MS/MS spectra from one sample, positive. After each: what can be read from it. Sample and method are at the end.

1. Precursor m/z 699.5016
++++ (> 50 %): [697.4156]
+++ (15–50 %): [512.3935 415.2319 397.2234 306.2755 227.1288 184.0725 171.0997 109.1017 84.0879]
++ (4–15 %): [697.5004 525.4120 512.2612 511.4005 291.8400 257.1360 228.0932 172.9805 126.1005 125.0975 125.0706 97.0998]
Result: Fragments with one fitting formula: 109.1017 C8H13+. Formula: undetermined. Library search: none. Observed at 505 s.

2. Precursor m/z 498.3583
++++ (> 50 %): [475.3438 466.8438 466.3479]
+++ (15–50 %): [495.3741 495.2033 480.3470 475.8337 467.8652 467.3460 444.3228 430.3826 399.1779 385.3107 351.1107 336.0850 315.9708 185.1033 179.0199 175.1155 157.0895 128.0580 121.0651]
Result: Tentative composition C31H48NO4+. Some main peaks are unassigned, so the spectrum may be mixed. Observed at 501 s.

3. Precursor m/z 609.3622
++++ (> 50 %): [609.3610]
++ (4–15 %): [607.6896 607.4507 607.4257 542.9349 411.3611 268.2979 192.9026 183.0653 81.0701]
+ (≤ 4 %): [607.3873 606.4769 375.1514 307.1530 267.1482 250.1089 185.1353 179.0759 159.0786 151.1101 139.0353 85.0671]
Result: Fragments with one fitting formula: 81.0701 C6H9+. Formula: undetermined. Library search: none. Observed at 535 s.

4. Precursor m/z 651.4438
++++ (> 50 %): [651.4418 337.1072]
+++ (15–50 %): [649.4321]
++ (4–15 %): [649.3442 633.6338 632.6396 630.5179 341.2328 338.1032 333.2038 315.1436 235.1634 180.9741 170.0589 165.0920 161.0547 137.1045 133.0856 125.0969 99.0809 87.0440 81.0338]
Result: Fragments with one fitting formula: 99.0809 C6H11O+, 87.0440 C4H7O2+, 81.0338 C5H5O+. Formula: undetermined. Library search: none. Observed at 473 s.

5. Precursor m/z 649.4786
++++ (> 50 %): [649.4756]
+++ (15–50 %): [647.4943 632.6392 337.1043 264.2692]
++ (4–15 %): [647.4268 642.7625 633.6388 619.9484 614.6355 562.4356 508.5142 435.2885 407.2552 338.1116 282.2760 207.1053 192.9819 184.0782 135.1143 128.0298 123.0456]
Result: Ion formula C35H66N2NaO7+; adduct and structure open. Another ion of the same compound would help confirm this. Observed at 528 s.

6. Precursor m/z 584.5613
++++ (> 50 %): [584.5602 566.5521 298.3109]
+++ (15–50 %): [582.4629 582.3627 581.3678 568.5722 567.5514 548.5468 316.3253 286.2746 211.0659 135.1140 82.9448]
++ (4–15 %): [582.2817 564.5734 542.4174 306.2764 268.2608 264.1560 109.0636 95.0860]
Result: Ion formula C36H74NO4+; adduct and structure open. Some main peaks are unassigned, so the spectrum may be mixed. Observed at 598 s.

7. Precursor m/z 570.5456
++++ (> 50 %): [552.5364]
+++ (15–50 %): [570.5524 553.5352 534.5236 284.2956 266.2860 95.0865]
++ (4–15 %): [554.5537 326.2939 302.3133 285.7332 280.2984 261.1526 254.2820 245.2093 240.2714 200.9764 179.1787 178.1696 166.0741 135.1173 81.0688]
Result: A weak lead: Cer 35:0;O3, C35H71NO4, [M+H]+. (p = 0.58). Observed at 570 s.
Assigned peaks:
- 570.5524 C35H72NO4+ precursor
- 552.5364 C35H70NO3+
- 534.5236 C35H68NO2+
- 284.2956 C18H38NO+
- 179.1787 C13H23+
- 135.1173 C10H15+
- 95.0865 C7H11+

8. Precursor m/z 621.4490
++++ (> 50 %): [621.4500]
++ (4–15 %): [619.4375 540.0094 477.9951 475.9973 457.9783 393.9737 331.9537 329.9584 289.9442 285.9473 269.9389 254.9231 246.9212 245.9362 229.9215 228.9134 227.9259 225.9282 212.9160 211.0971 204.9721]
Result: Tentative composition C38H62NaO5+. Another ion of the same compound would help confirm this. Observed at 544 s.

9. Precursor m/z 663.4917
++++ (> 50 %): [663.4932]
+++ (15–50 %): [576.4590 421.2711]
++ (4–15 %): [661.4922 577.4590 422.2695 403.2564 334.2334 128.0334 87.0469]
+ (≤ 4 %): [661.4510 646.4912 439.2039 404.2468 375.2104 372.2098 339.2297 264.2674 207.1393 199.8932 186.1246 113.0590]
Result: Ion formula C36H68N2NaO7+; adduct and structure open. Another ion of the same compound would help confirm this. Observed at 540 s.

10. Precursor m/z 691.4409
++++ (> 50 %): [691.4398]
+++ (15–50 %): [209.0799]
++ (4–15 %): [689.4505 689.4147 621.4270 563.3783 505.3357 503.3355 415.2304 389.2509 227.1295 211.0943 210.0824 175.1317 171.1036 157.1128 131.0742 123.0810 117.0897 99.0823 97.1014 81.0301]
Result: Fragments with one fitting formula: 123.0810 C8H11O+, 97.1014 C7H13+. Formula: undetermined. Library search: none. Observed at 473 s.

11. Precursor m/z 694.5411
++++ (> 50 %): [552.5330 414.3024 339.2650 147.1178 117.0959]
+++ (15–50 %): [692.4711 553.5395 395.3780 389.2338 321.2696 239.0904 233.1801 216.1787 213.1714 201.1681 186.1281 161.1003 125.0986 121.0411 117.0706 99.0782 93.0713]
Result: Tentative composition C44H72NO5+. A better scan would help confirm this. Observed at 538 s.

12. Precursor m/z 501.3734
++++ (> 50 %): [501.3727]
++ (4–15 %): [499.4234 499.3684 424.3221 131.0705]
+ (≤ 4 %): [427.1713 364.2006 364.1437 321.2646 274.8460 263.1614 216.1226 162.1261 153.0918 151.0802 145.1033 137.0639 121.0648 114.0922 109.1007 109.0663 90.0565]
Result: Fragments with one fitting formula: 153.0918 C9H13O2+, 131.0705 C6H11O3+, 121.0648 C8H9O+, 109.1007 C8H13+. Formula: undetermined. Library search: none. Observed at 413 s.

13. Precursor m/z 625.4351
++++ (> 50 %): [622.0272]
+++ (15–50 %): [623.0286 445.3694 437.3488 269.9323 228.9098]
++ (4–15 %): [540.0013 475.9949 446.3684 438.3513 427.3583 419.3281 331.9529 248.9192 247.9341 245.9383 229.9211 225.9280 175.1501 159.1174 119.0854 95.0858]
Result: Fragments with one fitting formula: 159.1174 C12H15+, 119.0854 C9H11+, 95.0858 C7H11+. Formula: undetermined. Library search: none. Observed at 406 s.

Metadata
Organism: Homo sapiens
Acquired on: maXis
Preparation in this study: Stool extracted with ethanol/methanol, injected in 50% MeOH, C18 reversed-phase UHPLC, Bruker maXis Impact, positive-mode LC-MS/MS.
Sample: material: stool; extract: ethanol extraction; recent antibiotic use: <1 week
Title: CMI - UVA Fecal Metabolomics 10.11.2018
Tags: CMI, GNPS, Fecal, Metabolomics
Repository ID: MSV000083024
